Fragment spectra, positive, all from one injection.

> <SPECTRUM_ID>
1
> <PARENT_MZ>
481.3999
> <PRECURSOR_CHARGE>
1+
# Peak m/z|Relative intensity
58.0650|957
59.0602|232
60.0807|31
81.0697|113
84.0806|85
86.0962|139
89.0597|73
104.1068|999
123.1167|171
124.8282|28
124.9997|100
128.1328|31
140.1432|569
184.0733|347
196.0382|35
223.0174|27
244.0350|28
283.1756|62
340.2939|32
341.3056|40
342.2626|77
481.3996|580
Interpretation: Candidate ion formulas, none certain: C28H53N2O4+ (score 0.59, explains 71%). If C28H53N2O4+: fragments: 140.1432 C9H18N+, 104.1068 C5H14NO+, 58.0650 C3H8N+. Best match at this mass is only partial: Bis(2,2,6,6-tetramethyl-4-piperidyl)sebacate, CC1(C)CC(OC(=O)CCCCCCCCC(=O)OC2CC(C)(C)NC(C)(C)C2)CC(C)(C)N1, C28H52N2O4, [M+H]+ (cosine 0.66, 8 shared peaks). It comes off at 8.4 min. Collision energy 35.

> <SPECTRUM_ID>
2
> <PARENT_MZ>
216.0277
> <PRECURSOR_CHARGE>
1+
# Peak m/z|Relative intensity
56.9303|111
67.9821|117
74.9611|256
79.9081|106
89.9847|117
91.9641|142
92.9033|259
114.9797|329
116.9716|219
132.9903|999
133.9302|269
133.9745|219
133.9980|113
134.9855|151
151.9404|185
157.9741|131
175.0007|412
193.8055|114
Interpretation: Reads as inorganic or metal-containing ion. Estimated probability 0.80. It comes off at 8.4 min. Collision energy 35.

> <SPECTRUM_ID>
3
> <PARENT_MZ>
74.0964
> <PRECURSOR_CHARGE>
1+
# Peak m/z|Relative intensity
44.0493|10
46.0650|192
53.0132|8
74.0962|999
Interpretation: Losses from the precursor: C2H4 to 46.0650. Peaks explained: 46.0650 C2H8N+, 44.0493 C2H6N+. Composition C4H12N+; not identified further. Likely class: Organonitrogen compounds. Possibly formed in the source. Estimated probability 1.00. It comes off at 8.4 min. Collision energy 35.

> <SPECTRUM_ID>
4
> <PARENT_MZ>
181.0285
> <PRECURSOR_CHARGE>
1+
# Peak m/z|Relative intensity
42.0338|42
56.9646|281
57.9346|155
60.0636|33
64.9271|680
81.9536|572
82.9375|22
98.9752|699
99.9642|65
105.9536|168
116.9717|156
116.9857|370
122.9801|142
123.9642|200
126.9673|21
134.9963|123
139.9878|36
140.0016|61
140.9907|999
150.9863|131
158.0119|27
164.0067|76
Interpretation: Reads as inorganic or metal-containing ion. Estimated probability 0.80. The spectrum may be mixed. It comes off at 8.4 min. Collision energy 35.

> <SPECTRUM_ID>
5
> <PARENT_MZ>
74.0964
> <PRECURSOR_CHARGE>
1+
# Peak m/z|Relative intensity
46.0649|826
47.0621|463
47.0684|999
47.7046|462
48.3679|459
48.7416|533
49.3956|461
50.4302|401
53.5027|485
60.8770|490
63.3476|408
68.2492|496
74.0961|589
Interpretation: Losses from the precursor: C2H4 to 46.0649. Composition C4H12N+; not identified further. Possibly formed in the source. Some main peaks are unassigned, so the spectrum may be mixed. It comes off at 8.4 min. Collision energy 35.

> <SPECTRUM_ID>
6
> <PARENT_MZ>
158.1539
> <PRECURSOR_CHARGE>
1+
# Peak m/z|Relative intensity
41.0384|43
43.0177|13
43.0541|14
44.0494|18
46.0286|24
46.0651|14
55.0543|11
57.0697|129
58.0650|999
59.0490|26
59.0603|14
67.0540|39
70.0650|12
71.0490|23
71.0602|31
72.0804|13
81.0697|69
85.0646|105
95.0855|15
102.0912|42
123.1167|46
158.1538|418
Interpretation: Main product ions: 123.1167 C9H15+, 85.0646 C5H9O+, 81.0697 C6H9+, 58.0650 C3H8N+, 57.0697 C4H9+, 41.0384 C3H5+. Tentatively 2,2,6,6-Tetramethyl-4-piperidinol, CC1(C)CC(O)CC(C)(C)N1 or a related isomer (C9H19NO, [M+H]+). Estimated probability 0.52. It comes off at 8.4 min. Collision energy 35.
Possible structures for C9H19NO [M+H]+ (probability): 2,2,6,6-Tetramethyl-4-piperidinol, CC1(C)CC(O)CC(C)(C)N1 (44%) | not listed (56%)

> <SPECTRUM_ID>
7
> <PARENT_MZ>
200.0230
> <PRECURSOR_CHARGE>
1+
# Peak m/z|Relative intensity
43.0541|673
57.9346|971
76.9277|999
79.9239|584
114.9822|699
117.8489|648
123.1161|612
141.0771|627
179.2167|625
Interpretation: Reads as inorganic or metal-containing ion. This scan alone may not settle the call. Estimated probability 0.78. It comes off at 8.4 min. Collision energy 35.

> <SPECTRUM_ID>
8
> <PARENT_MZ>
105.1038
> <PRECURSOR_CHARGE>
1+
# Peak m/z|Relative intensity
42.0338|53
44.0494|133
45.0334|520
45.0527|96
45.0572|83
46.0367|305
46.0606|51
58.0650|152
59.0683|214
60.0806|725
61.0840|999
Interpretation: Small ions: 60.0806 C3H10N+, 58.0650 C3H8N+, 45.0334 C2H5O+, 44.0494 C2H6N+. The spectrum may be mixed. It comes off at 8.5 min. Collision energy 35.

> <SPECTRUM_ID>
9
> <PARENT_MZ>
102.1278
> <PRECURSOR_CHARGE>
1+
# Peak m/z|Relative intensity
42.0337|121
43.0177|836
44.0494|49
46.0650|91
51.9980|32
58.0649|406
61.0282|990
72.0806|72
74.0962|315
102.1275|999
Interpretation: Losses from the precursor: C2H4 to 74.0962. Main product ions: 74.0962 C4H12N+, 58.0649 C3H8N+. Composition C6H16N+; not identified further. It comes off at 8.5 min. Collision energy 35.

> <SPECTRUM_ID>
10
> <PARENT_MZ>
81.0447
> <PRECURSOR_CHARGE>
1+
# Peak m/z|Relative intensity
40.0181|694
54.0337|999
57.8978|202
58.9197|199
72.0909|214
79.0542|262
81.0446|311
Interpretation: Losses from the precursor: HCN to 54.0337. Composition C4H5N2+; not identified further. This scan alone may not settle the call. Estimated probability 0.98. It comes off at 8.5 min. Collision energy 35.

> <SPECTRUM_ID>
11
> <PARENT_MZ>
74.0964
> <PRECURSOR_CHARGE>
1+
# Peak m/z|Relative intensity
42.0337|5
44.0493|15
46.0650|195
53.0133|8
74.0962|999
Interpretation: Losses from the precursor: C2H4 to 46.0650. Composition C4H12N+; not identified further. Likely class: Organonitrogen compounds. Possibly formed in the source. Estimated probability 1.00. It comes off at 8.5 min. Collision energy 35.

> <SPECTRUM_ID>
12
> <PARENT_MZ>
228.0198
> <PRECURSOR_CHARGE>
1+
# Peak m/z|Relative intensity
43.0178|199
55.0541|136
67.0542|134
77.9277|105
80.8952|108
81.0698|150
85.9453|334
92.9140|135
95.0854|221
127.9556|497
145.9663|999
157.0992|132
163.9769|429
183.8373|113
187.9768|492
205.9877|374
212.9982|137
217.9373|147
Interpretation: Reads as inorganic or metal-containing ion. This scan alone may not settle the call. Estimated probability 0.78. It comes off at 8.5 min. Collision energy 35.

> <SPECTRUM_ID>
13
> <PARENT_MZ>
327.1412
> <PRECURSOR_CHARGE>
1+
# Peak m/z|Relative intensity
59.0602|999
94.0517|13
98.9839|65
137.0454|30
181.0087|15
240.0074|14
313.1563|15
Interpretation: Small ions: 59.0602 C2H7N2+. Candidate ion formulas, none certain: C12H19N6O5+ (score 0.22, explains 62%). It comes off at 8.5 min. Collision energy 35.

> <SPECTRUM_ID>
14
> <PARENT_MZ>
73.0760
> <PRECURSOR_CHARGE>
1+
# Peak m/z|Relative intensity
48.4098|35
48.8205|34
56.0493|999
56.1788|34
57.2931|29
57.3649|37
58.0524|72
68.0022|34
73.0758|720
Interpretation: Losses from the precursor: NH3 to 56.0493. C3H9N2+; most likely C3H8N2 as [M+H]+. No structure assigned. Estimated probability 0.88. It comes off at 8.5 min. Collision energy 35.
Possible structures for C3H8N2 [M+H]+ (probability): 1-(methylideneamino)ethanamine, C=NC(C)N (7%) | 2-methylaziridin-2-amine, CC1(N)CN1 (6%) | 2-iminopropan-1-amine, CC(=N)CN (5%) | not listed (82%)

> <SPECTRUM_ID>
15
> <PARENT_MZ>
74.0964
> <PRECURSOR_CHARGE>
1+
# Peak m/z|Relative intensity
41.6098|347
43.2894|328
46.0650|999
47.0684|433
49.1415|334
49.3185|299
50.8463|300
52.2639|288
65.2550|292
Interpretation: Losses from the precursor: C2H4 to 46.0650. Composition C4H12N+; not identified further. Possibly formed in the source. Some main peaks are unassigned, so the spectrum may be mixed. It comes off at 8.5 min. Collision energy 35.

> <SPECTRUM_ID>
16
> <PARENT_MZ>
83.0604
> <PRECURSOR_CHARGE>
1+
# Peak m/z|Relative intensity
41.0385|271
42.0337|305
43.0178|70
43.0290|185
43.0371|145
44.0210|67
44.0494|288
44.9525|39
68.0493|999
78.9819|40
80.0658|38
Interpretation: Main product ions: 44.0494 C2H6N+, 42.0337 C2H4N+, 41.0385 C3H5+. Composition C4H7N2+; not identified further. It comes off at 8.6 min. Collision energy 35.

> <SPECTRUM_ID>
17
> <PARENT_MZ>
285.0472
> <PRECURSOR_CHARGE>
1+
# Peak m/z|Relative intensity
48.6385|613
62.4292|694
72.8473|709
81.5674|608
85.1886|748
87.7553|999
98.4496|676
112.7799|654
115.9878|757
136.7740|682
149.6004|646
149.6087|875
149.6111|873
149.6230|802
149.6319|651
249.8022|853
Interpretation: Best ion formula, uncertain: C10H13N4O2S2+. This scan alone may not settle the call. Some main peaks are unassigned, so the spectrum may be mixed. It comes off at 8.6 min. Collision energy 35.

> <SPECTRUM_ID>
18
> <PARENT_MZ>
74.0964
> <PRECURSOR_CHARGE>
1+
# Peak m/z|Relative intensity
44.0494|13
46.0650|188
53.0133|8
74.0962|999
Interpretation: Losses from the precursor: C2H4 to 46.0650. Fragments: 46.0650 C2H8N+, 44.0494 C2H6N+. Composition C4H12N+; not identified further. Likely class: Organonitrogen compounds. Possibly formed in the source. Estimated probability 1.00. It comes off at 8.6 min. Collision energy 35.

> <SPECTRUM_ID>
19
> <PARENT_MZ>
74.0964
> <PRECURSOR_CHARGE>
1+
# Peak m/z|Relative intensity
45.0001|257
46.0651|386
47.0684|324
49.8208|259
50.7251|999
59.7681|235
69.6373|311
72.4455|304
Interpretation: Losses from the precursor: C2H4 to 46.0651. Composition C4H12N+; not identified further. Possibly formed in the source. Some main peaks are unassigned, so the spectrum may be mixed. It comes off at 8.6 min. Collision energy 35.

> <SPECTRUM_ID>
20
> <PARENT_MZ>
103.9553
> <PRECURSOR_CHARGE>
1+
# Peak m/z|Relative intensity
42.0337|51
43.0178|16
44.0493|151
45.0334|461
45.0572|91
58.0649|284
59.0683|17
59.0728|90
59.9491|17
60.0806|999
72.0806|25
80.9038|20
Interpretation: Not annotated. The spectrum may be mixed. It comes off at 8.6 min. Collision energy 35.

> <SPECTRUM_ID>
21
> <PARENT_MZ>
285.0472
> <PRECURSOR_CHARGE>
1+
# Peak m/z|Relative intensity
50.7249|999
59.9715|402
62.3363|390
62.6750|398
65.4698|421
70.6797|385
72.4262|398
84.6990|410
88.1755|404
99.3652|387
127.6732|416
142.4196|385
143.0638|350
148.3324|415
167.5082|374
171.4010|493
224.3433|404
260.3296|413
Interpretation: Best ion formula, uncertain: C10H13N4O2S2+. This scan alone may not settle the call. Some main peaks are unassigned, so the spectrum may be mixed. It comes off at 8.7 min. Collision energy 35.

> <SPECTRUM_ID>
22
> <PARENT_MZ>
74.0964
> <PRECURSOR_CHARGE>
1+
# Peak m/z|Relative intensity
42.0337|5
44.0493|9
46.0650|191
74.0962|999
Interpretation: Losses from the precursor: C2H4 to 46.0650. Fragment formulas: 46.0650 C2H8N+, 44.0493 C2H6N+. Composition C4H12N+; not identified further. Likely class: Organonitrogen compounds. Possibly formed in the source. Estimated probability 1.00. It comes off at 8.7 min. Collision energy 35.

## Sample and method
Organism or sample type: Homo sapiens
Acquired on: Thermo Orbitrap Fusion Lumos Tribrid
Study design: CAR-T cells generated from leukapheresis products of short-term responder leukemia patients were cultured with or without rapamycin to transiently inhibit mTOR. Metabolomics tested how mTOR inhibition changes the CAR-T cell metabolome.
Treatment: untreated control
Method: HILIC positive mode
Health: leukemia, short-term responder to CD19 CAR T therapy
Material: CAR-T cells
Data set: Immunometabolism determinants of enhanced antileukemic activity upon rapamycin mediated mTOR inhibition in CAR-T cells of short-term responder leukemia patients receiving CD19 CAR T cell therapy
